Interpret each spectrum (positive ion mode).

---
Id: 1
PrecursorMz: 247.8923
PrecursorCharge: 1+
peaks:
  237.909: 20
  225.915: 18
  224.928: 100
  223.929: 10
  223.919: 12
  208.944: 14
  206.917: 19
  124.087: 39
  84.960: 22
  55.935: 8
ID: Likely inorganic or metal-containing ion. Retention 8.5 min.

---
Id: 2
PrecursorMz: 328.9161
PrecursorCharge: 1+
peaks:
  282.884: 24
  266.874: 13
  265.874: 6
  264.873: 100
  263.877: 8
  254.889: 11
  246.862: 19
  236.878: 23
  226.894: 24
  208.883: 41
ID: Likely inorganic or metal-containing ion. Retention 8.6 min.

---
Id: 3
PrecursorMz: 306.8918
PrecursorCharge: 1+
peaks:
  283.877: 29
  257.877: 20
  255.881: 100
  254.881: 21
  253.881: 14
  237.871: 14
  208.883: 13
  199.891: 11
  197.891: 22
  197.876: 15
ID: Likely inorganic or metal-containing ion. Retention 8.6 min.

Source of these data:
Instrument: Q Exactive
This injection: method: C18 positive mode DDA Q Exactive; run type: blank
Project: Maternal Infant Mouse Antibiotics
Keywords: antibiotics, milk
Repository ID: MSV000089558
